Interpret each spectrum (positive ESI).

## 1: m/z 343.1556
strong (>30%): 163.0753 [C10H11O2+ (loss of C10H12O3)]
medium (5-30%): 105.0349 [C7H5O+] 151.0751 [C9H11O2+ (loss of C11H12O3)] 163.0155 164.0748 165.0835 177.1586 183.1232 289.0753
Identity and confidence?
Tentatively Di(propylene glycol) dibenzoate, CC(COCC(C)OC(=O)c1ccccc1)OC(=O)c1ccccc1 (C20H22O5, [M+H]+). A better scan would help confirm this. Estimated probability 0.66. RT = 9.4 min.
Ranked candidates for C20H22O5 [M+H]+: Di(propylene glycol) dibenzoate, CC(COCC(C)OC(=O)c1ccccc1)OC(=O)c1ccccc1 66%; 3-(3-benzoyloxypropoxy)propyl benzoate, O=C(OCCCOCCCOC(=O)c1ccccc1)c1ccccc1 8%; 2-(2-benzoyloxypropoxy)propyl benzoate, CC(COC(=O)c1ccccc1)OCC(C)OC(=O)c1ccccc1 7%; not listed 19%

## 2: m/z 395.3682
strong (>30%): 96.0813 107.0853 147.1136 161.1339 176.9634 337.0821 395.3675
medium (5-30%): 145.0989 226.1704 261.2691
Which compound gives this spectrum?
Ion formula probably C29H47+. A better scan would help confirm this. Some main peaks are unassigned, so the spectrum may be mixed. RT = 9.5 min

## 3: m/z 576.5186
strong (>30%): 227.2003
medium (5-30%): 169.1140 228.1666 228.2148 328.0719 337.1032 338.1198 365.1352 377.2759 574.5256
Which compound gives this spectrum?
Candidate ion formulas, none certain: C33H70NO6+ (score 0.12, explains 32%). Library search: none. RT = 9.8 min

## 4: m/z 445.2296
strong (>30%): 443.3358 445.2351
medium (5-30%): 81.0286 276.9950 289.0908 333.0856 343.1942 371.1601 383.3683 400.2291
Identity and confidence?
Ion formula probably C20H39NaO7P+. A better scan would help confirm this. Some main peaks are unassigned, so the spectrum may be mixed. RT = 9.8 min

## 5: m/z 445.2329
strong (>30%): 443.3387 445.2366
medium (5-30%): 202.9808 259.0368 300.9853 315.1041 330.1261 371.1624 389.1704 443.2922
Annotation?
Ion formula probably C20H39NaO7P+. A better scan would help confirm this. RT = 9.9 min

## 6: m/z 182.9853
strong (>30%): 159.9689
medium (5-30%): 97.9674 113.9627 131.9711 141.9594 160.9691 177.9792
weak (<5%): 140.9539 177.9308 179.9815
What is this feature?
Likely inorganic or metal-containing ion. Estimated probability 0.80. RT = 10.0 min

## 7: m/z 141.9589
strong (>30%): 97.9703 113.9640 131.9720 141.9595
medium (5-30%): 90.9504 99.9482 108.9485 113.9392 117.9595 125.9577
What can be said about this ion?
Likely inorganic or metal-containing ion. Estimated probability 0.80. RT = 10.0 min

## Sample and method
Organism: Homo sapiens
Acquired on: maXis
Sample: treatment: decomposition of donor body outdoors; extract: 80% methanol; method: reverse phase C18, positive ESI, maXis II; material: skin swab; clinical group: deceased
Dataset: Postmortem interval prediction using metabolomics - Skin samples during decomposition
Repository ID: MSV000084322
